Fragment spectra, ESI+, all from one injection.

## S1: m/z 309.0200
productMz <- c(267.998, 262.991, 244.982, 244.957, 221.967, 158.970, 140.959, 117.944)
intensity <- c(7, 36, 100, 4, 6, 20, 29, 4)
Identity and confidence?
Reads as inorganic or metal-containing ion. Confidence 0.80. Retention time: 11.4 min.

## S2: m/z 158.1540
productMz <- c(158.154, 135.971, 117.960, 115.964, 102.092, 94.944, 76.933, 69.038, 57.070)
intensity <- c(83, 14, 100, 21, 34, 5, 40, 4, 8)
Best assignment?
Tentative composition C9H20NO+. Retention time: 10.9 min.

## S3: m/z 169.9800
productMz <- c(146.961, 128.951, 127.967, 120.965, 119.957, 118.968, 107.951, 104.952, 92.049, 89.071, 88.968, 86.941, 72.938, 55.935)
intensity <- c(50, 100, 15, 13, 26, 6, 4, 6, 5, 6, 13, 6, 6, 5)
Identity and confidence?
Reads as inorganic or metal-containing ion. Confidence 0.80. Retention time: 11.2 min.

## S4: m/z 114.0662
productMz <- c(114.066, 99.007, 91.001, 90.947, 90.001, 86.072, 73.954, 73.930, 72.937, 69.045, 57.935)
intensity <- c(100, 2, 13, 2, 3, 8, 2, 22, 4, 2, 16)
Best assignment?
Tentative composition C4H8N3O+. Retention time: 12.3 min.

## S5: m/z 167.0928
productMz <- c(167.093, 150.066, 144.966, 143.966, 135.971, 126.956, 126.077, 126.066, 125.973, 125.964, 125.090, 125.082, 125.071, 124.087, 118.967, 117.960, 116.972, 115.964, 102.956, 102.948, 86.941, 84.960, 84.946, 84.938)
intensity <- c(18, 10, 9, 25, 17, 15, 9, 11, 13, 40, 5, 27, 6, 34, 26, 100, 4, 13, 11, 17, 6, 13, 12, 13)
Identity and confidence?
Tentative composition C7H11N4O+. This spectrum alone may not be enough to confirm it. Some main peaks are unassigned, so the spectrum may be mixed. Retention time: 10.6 min.

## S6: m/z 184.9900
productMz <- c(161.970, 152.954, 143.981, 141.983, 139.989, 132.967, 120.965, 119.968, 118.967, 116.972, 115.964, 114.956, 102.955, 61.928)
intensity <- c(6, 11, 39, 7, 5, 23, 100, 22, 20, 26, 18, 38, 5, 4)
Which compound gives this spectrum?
Reads as inorganic or metal-containing ion. Confidence 0.80. Retention time: 12.1 min.

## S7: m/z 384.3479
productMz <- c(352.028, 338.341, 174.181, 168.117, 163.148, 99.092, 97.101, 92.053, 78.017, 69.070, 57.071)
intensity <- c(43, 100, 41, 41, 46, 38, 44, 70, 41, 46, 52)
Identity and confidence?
C23H46NO3+; most likely C23H45NO3 as [M+H]+. No structure assigned. Confidence 0.74. Retention time: 10.8 min.
Candidates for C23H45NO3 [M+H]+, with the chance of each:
  18% Serinolamide A, CCCCCCCCCCCCCC=CCCC(=O)N(C)C(CO)COC
  82% something else

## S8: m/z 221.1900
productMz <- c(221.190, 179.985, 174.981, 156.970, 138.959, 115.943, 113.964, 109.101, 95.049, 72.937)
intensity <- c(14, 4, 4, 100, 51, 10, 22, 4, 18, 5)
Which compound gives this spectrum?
Reads as inorganic or metal-containing ion. Confidence 0.80. Retention time: 10.6 min.

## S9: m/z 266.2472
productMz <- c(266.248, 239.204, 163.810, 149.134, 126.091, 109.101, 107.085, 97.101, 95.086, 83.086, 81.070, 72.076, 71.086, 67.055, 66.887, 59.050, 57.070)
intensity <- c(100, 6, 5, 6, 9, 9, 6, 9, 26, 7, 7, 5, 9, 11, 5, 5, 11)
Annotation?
Peaks explained: 95.086 C7H11+, 67.055 C5H7+. Tentative composition C17H32NO+. Confidence 0.79. Retention time: 10.6 min.

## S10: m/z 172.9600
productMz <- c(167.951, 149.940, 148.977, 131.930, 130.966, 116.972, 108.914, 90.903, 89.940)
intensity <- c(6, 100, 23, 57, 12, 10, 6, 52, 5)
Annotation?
Reads as inorganic or metal-containing ion. Confidence 0.80. Retention time: 10.5 min.

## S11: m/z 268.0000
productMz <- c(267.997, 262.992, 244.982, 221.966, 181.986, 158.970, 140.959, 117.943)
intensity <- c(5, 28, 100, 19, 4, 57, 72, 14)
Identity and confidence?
Reads as inorganic or metal-containing ion. Confidence 0.80. Retention time: 12.1 min.

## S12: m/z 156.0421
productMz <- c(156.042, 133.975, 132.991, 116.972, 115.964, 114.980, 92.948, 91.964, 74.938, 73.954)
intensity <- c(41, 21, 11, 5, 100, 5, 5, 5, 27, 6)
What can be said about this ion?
Reads as inorganic or metal-containing ion. Confidence 0.80. Retention time: 12.1 min.

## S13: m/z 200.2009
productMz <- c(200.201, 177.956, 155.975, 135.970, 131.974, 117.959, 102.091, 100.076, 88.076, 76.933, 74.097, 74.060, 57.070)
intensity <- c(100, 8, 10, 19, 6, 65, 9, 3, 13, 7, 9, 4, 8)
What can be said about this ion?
C12H26NO+; most likely C12H25NO as [M+H]+. No structure assigned. Retention time: 10.5 min.

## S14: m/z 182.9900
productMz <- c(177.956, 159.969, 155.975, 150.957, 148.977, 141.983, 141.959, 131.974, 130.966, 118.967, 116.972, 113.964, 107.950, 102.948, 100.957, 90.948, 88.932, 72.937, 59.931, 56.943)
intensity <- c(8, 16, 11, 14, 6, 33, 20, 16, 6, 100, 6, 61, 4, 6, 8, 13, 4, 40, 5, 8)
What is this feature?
Reads as inorganic or metal-containing ion. Confidence 0.80. Retention time: 10.6 min.

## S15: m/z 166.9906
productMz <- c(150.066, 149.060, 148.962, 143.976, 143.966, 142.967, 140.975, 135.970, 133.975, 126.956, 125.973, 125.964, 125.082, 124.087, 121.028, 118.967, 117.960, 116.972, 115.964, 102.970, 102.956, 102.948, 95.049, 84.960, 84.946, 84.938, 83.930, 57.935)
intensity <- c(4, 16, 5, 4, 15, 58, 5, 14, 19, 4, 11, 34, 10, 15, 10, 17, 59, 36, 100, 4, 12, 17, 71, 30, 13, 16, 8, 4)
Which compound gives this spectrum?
Reads as inorganic or metal-containing ion. Confidence 0.80. Retention time: 10.4 min.

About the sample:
MS platform: Q Exactive
Run type: blank
Data set: ABX 3D Mouse Plates 22-28
MassIVE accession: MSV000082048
